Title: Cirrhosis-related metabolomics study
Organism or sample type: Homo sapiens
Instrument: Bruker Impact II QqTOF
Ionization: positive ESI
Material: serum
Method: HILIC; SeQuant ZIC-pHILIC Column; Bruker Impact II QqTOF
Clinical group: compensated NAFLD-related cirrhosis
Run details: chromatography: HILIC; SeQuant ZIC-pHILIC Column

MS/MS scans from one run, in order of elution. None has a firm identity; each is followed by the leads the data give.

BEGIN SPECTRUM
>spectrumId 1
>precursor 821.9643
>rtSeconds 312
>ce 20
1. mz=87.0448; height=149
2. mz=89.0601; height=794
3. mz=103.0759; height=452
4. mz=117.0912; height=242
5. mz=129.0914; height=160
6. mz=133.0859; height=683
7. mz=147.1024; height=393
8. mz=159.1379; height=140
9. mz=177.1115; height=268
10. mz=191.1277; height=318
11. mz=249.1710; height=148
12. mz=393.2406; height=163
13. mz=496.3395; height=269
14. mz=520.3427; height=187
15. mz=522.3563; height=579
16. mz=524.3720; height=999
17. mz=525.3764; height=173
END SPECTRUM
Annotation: Fragments with one fitting formula: 89.0601 C4H9O2+, 87.0448 C4H7O2+. No formula scored well. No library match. The spectrum may be mixed.

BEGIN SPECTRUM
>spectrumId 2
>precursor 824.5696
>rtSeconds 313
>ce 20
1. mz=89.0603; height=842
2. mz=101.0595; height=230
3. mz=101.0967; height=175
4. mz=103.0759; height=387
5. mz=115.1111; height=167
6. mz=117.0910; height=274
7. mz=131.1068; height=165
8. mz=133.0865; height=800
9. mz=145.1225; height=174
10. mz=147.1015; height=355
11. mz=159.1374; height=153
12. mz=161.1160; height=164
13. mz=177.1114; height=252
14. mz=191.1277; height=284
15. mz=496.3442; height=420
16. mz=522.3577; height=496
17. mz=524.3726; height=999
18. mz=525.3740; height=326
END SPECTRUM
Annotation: Fragments with one fitting formula: 89.0603 C4H9O2+. No formula scored well. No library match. The spectrum may be mixed.

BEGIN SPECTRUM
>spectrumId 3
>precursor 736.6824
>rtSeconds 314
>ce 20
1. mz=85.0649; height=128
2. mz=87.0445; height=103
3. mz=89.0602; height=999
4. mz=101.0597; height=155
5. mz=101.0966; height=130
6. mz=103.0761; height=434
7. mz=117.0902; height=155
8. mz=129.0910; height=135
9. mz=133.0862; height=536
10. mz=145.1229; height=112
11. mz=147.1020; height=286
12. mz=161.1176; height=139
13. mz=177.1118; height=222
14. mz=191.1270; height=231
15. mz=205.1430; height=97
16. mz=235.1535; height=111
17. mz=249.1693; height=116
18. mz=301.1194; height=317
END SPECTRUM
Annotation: Fragments with one fitting formula: 89.0602 C4H9O2+, 87.0445 C4H7O2+. No formula scored well. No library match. The spectrum may be mixed.

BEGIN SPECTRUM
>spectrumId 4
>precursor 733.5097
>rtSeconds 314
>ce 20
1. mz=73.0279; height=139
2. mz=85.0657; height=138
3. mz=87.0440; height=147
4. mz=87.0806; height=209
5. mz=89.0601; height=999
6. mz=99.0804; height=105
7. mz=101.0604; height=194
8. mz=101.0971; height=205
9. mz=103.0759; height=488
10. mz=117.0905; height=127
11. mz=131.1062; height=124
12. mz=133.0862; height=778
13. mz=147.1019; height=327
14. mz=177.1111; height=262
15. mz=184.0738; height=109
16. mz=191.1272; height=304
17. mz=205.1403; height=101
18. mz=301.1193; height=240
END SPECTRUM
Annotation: Fragments with one fitting formula: 89.0601 C4H9O2+, 87.0440 C4H7O2+, 73.0279 C3H5O2+. No formula scored well. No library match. The spectrum may be mixed.

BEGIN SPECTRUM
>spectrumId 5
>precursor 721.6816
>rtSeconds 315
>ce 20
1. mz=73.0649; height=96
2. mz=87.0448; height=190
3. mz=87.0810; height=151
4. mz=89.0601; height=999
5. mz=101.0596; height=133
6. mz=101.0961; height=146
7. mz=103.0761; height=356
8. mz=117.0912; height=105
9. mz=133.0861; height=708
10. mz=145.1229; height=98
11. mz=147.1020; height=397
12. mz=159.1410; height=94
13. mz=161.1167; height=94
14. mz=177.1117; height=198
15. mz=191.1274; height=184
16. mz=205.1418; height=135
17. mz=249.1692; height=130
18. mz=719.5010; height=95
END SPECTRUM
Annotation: Fragments with one fitting formula: 89.0601 C4H9O2+, 87.0448 C4H7O2+. No formula scored well. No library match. The spectrum may be mixed.

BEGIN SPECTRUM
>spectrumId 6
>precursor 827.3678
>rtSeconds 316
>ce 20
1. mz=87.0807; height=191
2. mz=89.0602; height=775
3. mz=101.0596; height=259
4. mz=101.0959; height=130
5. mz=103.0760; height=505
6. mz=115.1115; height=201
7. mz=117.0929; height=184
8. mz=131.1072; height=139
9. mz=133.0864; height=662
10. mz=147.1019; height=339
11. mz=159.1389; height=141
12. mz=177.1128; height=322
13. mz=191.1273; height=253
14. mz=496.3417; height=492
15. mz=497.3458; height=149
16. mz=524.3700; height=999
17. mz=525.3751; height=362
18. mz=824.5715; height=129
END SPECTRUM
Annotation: Fragments with one fitting formula: 117.0929 C6H13O2+, 89.0602 C4H9O2+. No formula scored well. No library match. The spectrum may be mixed.

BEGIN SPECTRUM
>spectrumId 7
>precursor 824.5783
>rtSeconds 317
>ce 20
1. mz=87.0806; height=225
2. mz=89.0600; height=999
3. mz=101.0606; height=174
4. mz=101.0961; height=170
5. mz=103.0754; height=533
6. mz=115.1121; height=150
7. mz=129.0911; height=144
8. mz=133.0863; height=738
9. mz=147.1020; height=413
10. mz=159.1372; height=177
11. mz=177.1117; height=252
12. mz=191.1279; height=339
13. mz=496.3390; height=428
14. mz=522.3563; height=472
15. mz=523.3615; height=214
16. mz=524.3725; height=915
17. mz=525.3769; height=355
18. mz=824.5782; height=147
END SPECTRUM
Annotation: Fragments with one fitting formula: 89.0600 C4H9O2+. No formula scored well. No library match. The spectrum may be mixed.

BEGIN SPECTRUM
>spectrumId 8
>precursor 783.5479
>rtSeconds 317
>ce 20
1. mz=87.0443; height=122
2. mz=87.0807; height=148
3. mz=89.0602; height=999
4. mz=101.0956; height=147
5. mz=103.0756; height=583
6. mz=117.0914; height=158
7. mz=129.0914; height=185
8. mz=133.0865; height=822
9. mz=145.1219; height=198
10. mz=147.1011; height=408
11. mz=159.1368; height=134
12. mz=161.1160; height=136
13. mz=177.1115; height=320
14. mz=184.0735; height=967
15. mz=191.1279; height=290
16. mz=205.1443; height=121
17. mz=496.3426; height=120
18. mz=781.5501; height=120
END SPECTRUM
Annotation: Fragments with one fitting formula: 89.0602 C4H9O2+, 87.0443 C4H7O2+. No formula scored well. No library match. The spectrum may be mixed.

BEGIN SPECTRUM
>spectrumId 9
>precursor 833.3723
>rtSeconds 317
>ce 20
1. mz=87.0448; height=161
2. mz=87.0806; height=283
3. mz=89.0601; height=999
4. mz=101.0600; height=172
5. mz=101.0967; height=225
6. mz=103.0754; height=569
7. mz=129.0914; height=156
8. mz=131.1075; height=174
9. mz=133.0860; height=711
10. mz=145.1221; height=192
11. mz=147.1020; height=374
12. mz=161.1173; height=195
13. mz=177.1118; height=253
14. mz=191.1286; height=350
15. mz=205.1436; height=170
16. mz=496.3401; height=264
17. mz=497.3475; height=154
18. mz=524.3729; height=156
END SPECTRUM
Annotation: Fragments with one fitting formula: 89.0601 C4H9O2+, 87.0448 C4H7O2+. No formula scored well. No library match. The spectrum may be mixed.

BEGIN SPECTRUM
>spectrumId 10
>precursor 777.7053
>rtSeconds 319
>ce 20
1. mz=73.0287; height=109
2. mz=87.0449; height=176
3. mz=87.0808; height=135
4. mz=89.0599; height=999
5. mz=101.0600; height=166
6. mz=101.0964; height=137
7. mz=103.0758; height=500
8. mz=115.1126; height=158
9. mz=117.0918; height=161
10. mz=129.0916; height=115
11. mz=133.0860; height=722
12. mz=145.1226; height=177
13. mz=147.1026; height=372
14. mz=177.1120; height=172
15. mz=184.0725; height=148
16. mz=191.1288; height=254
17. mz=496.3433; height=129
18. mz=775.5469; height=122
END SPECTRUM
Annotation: Fragments with one fitting formula: 89.0599 C4H9O2+, 87.0449 C4H7O2+, 73.0287 C3H5O2+. No formula scored well. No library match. The spectrum may be mixed.

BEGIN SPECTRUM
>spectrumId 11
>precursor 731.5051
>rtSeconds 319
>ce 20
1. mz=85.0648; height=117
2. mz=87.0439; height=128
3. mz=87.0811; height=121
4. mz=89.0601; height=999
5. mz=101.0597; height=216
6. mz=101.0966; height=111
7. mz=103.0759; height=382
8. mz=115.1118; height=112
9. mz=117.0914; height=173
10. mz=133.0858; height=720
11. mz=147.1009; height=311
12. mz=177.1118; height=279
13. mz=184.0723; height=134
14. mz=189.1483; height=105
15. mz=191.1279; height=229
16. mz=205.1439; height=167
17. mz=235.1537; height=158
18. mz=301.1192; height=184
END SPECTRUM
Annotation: Fragments with one fitting formula: 89.0601 C4H9O2+, 87.0439 C4H7O2+. Candidate ion formulas, none certain: C43H71O9+, score 0.08. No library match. The spectrum may be mixed.

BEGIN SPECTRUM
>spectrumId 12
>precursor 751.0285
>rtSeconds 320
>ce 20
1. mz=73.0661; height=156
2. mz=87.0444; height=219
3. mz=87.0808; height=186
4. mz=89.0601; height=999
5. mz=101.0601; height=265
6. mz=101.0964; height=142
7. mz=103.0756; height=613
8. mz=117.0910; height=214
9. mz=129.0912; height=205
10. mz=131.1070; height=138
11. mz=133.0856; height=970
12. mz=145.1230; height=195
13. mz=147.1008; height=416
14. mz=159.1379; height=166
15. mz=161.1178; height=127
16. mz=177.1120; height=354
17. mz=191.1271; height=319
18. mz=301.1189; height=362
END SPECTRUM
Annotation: Fragments with one fitting formula: 89.0601 C4H9O2+, 87.0444 C4H7O2+. No formula scored well. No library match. The spectrum may be mixed.

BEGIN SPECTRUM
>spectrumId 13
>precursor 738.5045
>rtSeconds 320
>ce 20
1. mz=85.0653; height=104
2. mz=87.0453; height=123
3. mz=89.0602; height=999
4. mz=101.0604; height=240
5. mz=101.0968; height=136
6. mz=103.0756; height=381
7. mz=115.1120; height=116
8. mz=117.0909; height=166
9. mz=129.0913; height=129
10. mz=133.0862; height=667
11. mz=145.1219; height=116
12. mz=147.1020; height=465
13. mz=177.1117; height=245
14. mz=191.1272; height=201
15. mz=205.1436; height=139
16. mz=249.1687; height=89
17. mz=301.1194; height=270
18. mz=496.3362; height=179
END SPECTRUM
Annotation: Fragments with one fitting formula: 89.0602 C4H9O2+, 87.0453 C4H7O2+. No formula scored well. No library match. The spectrum may be mixed.

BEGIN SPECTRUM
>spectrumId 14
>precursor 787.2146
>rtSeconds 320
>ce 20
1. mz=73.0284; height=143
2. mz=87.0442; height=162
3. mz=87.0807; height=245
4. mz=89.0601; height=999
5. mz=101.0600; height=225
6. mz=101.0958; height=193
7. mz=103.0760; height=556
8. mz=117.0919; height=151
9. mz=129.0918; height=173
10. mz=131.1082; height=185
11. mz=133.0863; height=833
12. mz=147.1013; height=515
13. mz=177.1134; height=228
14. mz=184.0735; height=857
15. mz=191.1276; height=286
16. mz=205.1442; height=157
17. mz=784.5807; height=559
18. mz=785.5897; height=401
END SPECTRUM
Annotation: Fragments with one fitting formula: 89.0601 C4H9O2+, 87.0442 C4H7O2+, 73.0284 C3H5O2+. No formula scored well. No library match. The spectrum may be mixed.

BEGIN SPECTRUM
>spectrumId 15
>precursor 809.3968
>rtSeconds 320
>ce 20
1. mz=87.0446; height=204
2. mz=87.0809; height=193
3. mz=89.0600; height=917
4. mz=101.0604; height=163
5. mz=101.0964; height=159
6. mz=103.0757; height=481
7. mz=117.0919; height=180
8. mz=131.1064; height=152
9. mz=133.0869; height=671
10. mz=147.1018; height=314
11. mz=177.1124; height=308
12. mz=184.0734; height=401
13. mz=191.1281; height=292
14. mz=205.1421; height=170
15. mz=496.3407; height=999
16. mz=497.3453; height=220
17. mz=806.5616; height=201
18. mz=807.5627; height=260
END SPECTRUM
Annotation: Fragments with one fitting formula: 89.0600 C4H9O2+, 87.0446 C4H7O2+. No formula scored well. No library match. The spectrum may be mixed.

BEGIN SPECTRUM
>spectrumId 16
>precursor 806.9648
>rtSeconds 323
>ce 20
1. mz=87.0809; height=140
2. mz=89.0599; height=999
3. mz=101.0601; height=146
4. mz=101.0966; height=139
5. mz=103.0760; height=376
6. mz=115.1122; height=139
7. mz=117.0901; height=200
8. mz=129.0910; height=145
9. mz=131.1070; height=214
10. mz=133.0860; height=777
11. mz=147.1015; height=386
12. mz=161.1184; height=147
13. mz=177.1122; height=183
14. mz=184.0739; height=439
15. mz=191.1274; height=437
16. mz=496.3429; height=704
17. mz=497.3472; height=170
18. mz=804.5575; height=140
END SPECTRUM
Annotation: Fragments with one fitting formula: 89.0599 C4H9O2+. No formula scored well. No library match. The spectrum may be mixed.

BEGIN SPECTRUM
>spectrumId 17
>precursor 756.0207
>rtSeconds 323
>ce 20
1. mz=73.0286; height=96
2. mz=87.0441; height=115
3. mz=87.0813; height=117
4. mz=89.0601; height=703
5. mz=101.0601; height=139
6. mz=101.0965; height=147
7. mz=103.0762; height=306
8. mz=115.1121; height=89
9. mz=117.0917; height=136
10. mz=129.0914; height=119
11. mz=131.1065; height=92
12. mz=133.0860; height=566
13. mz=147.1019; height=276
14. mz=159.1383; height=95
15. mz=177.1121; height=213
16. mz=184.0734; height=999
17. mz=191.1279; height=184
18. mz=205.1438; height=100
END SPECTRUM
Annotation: Fragments with one fitting formula: 89.0601 C4H9O2+, 87.0441 C4H7O2+, 73.0286 C3H5O2+. No formula scored well. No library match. The spectrum may be mixed.

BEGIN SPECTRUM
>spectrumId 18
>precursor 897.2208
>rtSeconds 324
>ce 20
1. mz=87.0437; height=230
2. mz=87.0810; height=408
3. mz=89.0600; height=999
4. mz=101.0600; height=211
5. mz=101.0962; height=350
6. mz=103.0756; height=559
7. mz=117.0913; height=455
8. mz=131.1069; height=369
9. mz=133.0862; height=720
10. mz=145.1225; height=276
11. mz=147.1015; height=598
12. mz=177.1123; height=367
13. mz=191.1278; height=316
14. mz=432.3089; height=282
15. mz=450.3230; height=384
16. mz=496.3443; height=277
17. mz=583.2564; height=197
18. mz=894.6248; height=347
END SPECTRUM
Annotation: Fragments with one fitting formula: 89.0600 C4H9O2+, 87.0437 C4H7O2+. No formula scored well. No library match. The spectrum may be mixed.

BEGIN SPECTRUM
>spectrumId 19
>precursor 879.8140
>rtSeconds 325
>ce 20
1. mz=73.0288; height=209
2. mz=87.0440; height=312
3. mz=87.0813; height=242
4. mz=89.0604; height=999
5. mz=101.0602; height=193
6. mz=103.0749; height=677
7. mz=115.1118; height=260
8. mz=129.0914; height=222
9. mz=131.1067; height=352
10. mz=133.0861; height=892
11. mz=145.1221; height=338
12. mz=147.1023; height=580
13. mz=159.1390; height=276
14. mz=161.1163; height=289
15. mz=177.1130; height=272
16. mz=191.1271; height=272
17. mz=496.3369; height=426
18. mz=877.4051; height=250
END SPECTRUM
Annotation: Fragments with one fitting formula: 89.0604 C4H9O2+, 87.0440 C4H7O2+, 73.0288 C3H5O2+. No formula scored well. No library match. The spectrum may be mixed.

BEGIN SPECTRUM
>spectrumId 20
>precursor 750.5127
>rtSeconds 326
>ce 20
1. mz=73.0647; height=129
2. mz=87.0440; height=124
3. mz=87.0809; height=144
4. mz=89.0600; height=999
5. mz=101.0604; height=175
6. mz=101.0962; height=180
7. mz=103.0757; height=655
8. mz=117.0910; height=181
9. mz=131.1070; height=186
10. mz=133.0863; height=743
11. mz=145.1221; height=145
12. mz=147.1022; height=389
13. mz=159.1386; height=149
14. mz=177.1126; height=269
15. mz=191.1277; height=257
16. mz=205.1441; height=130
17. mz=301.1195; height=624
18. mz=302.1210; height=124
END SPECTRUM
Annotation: Fragments with one fitting formula: 89.0600 C4H9O2+, 87.0440 C4H7O2+. Candidate ion formulas, none certain: C42H72NO10+, score 0.12. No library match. The spectrum may be mixed.

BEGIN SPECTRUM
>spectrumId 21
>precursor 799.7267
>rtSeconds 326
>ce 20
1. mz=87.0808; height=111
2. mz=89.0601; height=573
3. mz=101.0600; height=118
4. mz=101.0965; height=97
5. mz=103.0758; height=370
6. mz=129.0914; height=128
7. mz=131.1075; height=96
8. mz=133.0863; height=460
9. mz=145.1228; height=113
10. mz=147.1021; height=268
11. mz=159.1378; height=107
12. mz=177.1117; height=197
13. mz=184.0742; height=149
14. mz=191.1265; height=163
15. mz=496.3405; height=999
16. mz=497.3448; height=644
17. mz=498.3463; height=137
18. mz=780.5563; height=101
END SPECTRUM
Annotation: Fragments with one fitting formula: 89.0601 C4H9O2+. No formula scored well. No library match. The spectrum may be mixed.

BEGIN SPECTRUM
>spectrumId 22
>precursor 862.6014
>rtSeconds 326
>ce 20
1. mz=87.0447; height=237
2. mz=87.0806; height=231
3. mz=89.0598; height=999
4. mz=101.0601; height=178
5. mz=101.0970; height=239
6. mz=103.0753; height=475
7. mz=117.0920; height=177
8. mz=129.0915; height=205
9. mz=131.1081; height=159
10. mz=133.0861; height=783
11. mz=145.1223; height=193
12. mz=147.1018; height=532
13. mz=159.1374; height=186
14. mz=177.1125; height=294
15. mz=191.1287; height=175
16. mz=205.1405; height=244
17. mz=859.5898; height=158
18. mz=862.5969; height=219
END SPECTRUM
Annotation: Fragments with one fitting formula: 89.0598 C4H9O2+, 87.0447 C4H7O2+. No formula scored well. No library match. The spectrum may be mixed.

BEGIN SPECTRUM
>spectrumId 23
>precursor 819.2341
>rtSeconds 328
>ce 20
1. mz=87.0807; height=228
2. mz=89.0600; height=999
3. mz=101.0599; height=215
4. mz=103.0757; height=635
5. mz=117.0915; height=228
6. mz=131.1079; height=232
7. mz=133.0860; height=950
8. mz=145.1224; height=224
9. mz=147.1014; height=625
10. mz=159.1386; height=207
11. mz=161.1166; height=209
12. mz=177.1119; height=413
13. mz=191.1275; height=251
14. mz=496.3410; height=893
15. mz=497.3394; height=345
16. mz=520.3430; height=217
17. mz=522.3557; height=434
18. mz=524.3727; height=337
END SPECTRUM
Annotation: Fragments with one fitting formula: 89.0600 C4H9O2+. No formula scored well. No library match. The spectrum may be mixed.

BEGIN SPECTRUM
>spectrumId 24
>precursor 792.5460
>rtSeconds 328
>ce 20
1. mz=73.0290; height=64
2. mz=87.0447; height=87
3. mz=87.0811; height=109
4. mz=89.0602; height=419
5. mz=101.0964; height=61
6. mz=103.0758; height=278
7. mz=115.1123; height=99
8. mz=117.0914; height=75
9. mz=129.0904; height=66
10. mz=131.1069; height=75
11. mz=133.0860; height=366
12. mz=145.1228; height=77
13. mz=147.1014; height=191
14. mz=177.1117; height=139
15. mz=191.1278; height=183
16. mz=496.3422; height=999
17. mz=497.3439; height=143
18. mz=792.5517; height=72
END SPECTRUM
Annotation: Fragments with one fitting formula: 89.0602 C4H9O2+, 87.0447 C4H7O2+, 73.0290 C3H5O2+. No formula scored well. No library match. The spectrum may be mixed.

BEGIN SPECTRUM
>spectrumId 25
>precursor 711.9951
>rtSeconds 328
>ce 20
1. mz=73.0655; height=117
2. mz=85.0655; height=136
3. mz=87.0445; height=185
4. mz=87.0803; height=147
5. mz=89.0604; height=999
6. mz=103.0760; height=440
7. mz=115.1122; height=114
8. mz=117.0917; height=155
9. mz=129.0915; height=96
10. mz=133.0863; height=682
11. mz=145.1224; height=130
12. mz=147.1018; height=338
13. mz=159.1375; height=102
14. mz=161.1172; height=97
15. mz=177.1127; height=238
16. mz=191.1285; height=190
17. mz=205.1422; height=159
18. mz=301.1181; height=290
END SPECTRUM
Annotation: Fragments with one fitting formula: 89.0604 C4H9O2+, 87.0445 C4H7O2+. No formula scored well. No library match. The spectrum may be mixed.
